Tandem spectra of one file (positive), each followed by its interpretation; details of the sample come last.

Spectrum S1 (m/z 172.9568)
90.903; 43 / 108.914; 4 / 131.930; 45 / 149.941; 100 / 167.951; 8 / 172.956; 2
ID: Likely inorganic or metal-containing ion. Confidence 0.80. Elutes at 326 s.

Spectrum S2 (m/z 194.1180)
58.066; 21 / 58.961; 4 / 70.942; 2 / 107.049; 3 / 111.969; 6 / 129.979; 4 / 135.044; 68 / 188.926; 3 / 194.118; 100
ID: Tentatively (4-carboxyphenyl)methyl-trimethylazanium, C[N+](C)(C)Cc1ccc(C(=O)O)cc1 (C11H16NO2, [M]+). Confidence 0.58. Elutes at 326 s.
Peak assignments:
  194.118: precursor
  135.044: C8H7O2+ loss of C3H9N
  107.049: C7H7O+ loss of C4H9NO
  58.066: C3H8N+
Structure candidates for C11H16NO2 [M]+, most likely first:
  0.58 (4-carboxyphenyl)methyl-trimethylazanium, C[N+](C)(C)Cc1ccc(C(=O)O)cc1
  0.06 (3-carboxyphenyl)methyl-trimethylazanium, C[N+](C)(C)Cc1cccc(C(=O)O)c1
  0.36 other

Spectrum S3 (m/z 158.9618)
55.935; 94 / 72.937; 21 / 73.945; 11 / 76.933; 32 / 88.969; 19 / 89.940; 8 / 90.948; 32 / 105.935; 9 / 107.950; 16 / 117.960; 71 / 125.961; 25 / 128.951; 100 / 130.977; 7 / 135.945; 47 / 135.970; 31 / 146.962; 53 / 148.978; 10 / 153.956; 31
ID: Likely inorganic or metal-containing ion. Confidence 0.80. Elutes at 331 s.

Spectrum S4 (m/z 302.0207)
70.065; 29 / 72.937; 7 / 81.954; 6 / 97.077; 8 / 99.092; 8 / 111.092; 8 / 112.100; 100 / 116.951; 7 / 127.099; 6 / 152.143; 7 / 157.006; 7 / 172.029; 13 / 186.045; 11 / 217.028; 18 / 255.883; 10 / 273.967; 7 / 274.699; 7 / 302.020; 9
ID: Small ions: 99.092 C5H11N2+, 97.077 C5H9N2+, 70.065 C4H8N+. Often a marker: 70.065 (proline immonium); isomers are possible. Formula: undetermined. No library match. Elutes at 339 s.

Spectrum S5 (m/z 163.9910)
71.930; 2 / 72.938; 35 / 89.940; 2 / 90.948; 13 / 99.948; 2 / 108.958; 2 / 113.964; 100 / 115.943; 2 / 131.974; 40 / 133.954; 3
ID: Likely inorganic or metal-containing ion. Confidence 0.80. Elutes at 342 s.

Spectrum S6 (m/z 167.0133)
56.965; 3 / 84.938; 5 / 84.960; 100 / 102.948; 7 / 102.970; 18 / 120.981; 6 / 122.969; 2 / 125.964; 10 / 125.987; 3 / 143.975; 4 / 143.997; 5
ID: Likely inorganic or metal-containing ion. Confidence 0.80. Elutes at 346 s.

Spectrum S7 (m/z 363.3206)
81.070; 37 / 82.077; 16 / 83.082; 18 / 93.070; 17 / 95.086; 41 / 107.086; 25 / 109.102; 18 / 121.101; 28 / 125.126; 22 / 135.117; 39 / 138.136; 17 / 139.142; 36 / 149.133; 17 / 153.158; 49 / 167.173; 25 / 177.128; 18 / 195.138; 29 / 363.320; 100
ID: Small ions: 149.133 C11H17+, 135.117 C10H15+, 121.101 C9H13+, 109.102 C8H13+, 107.086 C8H11+, 95.086 C7H11+, 93.070 C7H9+, 81.070 C6H9+. Formula: undetermined. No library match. Elutes at 349 s.

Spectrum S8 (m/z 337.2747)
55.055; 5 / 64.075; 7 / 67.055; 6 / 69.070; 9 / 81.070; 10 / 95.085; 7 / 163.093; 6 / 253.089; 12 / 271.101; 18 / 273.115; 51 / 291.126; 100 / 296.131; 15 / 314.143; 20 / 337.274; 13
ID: Ion formula C21H37O3+; adduct and structure open. A better scan would help confirm this. Some main peaks are unassigned, so the spectrum may be mixed. Elutes at 350 s.

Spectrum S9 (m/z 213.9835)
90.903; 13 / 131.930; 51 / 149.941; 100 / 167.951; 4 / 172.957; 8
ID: Likely inorganic or metal-containing ion. Confidence 0.80. Elutes at 359 s.

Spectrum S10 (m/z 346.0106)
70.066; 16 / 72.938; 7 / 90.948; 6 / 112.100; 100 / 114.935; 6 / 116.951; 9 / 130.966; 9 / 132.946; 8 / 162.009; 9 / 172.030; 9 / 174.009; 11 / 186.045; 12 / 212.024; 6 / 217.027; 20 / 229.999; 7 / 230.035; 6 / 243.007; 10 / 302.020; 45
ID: Losses from the precursor: CO2 to 302.020. Small ions: 70.066 C4H8N+. Often a marker: 70.066 (proline immonium); isomers are possible. Formula: undetermined. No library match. Elutes at 360 s.

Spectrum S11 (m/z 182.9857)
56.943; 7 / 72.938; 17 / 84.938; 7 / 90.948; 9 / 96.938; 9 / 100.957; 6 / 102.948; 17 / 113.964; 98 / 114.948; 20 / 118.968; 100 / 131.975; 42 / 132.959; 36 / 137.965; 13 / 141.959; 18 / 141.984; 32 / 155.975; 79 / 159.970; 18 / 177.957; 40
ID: Likely inorganic or metal-containing ion. Confidence 0.80. Elutes at 363 s.

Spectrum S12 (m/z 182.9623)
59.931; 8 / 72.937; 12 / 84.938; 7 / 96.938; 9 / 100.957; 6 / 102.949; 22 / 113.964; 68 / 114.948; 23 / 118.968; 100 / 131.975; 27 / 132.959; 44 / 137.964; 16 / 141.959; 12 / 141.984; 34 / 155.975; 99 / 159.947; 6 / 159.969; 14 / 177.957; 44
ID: Likely inorganic or metal-containing ion. Confidence 0.80. Elutes at 366 s.

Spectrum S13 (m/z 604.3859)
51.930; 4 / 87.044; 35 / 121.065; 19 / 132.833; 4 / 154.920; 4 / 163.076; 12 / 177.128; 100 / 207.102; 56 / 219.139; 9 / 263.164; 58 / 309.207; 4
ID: [M+NH4]+ of C34H50O8, probably Cc1cc(CCC(=O)OCCOCCOCCOC(=O)CCc2cc(C)c(O)c(C(C)(C)C)c2)cc(C(C)(C)C)c1O. Class: Benzene and substituted derivatives. Confidence 0.85. Elutes at 368 s.
Peak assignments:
  309.207: C18H29O4+ (piece *CCOCCOC(=O)CCc1cc(C)c(O)c(C(C)(C)C)c1)
  263.164: C16H23O3+ (piece *CCOC(=O)CCc1cc(C)c(O)c(C(C)(C)C)c1)
  219.139: C14H19O2+ (piece *C(=O)CCc1cc(C)c(O)c(C(C)(C)C)c1)
  207.102: C12H15O3+
  177.128: C12H17O+ (piece *Cc1cc(C)c(O)c(C(C)(C)C)c1)
  163.076: C10H11O2+
  121.065: C8H9O+
  87.044: C4H7O2+
Structure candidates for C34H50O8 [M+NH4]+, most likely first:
  0.85 Cc1cc(CCC(=O)OCCOCCOCCOC(=O)CCc2cc(C)c(O)c(C(C)(C)C)c2)cc(C(C)(C)C)c1O
  0.15 other

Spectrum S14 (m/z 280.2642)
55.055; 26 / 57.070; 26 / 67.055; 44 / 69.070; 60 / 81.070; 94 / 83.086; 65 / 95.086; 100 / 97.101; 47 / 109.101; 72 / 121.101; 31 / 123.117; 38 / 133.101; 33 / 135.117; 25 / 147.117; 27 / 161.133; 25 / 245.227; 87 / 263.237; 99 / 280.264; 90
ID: Tentatively the lipid FA 18:2 amide (C18H33NO, [M+H]+). Confidence 0.66. Elutes at 368 s.
Peak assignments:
  280.264: precursor
  263.237: C18H31O+ loss of NH3
  245.227: C18H29+ loss of H2O + NH3
  147.117: C11H15+
  135.117: C10H15+
  133.101: C10H13+
  123.117: C9H15+
  121.101: C9H13+
  109.101: C8H13+
  97.101: C7H13+
  95.086: C7H11+
  83.086: C6H11+
  81.070: C6H9+
  69.070: C5H9+
  67.055: C5H7+
  57.070: C4H9+
  55.055: C4H7+

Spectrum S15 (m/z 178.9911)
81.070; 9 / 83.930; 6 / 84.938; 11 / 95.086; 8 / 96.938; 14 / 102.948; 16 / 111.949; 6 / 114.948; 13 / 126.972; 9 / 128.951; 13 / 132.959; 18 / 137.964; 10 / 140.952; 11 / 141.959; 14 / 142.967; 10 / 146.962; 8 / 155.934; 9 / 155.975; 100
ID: Likely inorganic or metal-containing ion. Confidence 0.80. Elutes at 369 s.

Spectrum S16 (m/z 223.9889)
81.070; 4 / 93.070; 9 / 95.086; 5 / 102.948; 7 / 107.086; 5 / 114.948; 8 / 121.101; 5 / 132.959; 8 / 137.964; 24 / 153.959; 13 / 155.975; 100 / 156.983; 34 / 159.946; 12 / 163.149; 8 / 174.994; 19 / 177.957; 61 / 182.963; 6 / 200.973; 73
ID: Likely inorganic or metal-containing ion. Confidence 0.80. Elutes at 374 s.

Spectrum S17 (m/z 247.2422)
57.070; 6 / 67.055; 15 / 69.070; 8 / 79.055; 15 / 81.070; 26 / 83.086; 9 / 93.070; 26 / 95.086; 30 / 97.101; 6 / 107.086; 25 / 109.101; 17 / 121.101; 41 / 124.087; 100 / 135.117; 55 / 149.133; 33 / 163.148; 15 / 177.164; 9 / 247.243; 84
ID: Ion formula C18H31+; adduct and structure open. Confidence 1.00. Elutes at 380 s.
Peak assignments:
  247.243: precursor
  177.164: C13H21+ loss of C5H10
  163.148: C12H19+ loss of C6H12
  149.133: C11H17+ loss of C7H14
  135.117: C10H15+
  121.101: C9H13+
  109.101: C8H13+
  107.086: C8H11+
  97.101: C7H13+
  95.086: C7H11+
  93.070: C7H9+
  83.086: C6H11+
  81.070: C6H9+
  79.055: C6H7+
  69.070: C5H9+
  67.055: C5H7+
  57.070: C4H9+

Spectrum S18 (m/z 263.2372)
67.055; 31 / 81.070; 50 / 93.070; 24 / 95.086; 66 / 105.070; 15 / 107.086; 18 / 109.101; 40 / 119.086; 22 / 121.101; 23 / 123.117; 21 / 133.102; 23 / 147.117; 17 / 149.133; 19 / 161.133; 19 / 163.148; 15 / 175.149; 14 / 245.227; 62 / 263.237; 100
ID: Ion formula C18H31O+; adduct and structure open. Class: Fatty Acyls. Confidence 1.00. Elutes at 386 s.
Peak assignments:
  263.237: precursor
  245.227: C18H29+ loss of H2O
  175.149: C13H19+ loss of C5H12O
  163.148: C12H19+
  161.133: C12H17+
  149.133: C11H17+
  147.117: C11H15+
  133.102: C10H13+
  123.117: C9H15+
  121.101: C9H13+
  119.086: C9H11+
  109.101: C8H13+
  107.086: C8H11+
  105.070: C8H9+
  95.086: C7H11+
  93.070: C7H9+
  81.070: C6H9+
  67.055: C5H7+

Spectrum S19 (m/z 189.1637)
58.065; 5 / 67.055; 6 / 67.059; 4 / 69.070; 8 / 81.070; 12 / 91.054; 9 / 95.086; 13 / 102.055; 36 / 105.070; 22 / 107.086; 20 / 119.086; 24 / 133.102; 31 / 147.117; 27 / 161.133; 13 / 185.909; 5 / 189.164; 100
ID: Ion formula C14H21+; adduct and structure open. Confidence 1.00. Elutes at 388 s.
Peak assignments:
  189.164: precursor
  161.133: C12H17+ loss of C2H4
  147.117: C11H15+ loss of C3H6
  133.102: C10H13+ loss of C4H8
  119.086: C9H11+ loss of C5H10
  107.086: C8H11+ loss of C6H10
  105.070: C8H9+ loss of C6H12
  95.086: C7H11+ loss of C7H10
  91.054: C7H7+ loss of C7H14
  81.070: C6H9+
  69.070: C5H9+
  67.055: C5H7+
Structure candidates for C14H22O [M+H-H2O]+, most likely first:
  0.09 C=C(C)C1CCC2(C)CCC(O)C=C2C1
  0.03 CC1(O)CCC2C=CCC3C(C21)C3(C)C (in silico)
  0.03 CC1=CC2(C=CC(C)O2)C(C(C)C)CC1
  0.85 other

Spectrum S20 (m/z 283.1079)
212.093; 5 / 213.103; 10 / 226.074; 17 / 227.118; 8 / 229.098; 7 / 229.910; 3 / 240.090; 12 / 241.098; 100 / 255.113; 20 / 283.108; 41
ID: Ion formula probably C16H15N2O3+. This spectrum alone may not be enough to confirm it. Confidence 0.77. Elutes at 396 s.
Peak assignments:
  283.108: precursor
  255.113: C15H15N2O2+ loss of CO
  241.098: C14H13N2O2+ loss of C2H2O
  240.090: C14H12N2O2+•
  229.098: C13H13N2O2+ loss of C3H2O
  227.118: C14H15N2O+ loss of C2O2
  226.074: C13H10N2O2+•
  213.103: C13H13N2O+ loss of C3H2O2

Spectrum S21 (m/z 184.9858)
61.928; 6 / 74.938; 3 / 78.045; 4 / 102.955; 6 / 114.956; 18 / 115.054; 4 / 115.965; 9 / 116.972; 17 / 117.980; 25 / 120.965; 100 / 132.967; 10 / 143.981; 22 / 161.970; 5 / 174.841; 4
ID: Likely inorganic or metal-containing ion. A better scan would help confirm this. Confidence 0.78. Elutes at 406 s.

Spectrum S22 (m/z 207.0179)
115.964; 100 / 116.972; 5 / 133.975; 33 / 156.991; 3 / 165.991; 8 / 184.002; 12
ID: Likely inorganic or metal-containing ion. A better scan would help confirm this. Confidence 0.78. Elutes at 412 s.

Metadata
Organism or sample type: Homo sapiens
Mass spectrometer: Q Exactive
Study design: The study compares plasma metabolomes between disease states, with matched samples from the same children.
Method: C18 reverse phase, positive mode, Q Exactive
Clinical group: other illness (unspecified)
Extract: methanol-water 4:1
Material: blood plasma
Project: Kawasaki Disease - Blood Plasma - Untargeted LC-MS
Keywords: blood, blood plasma, human, metabolomics, LC-MS, disease
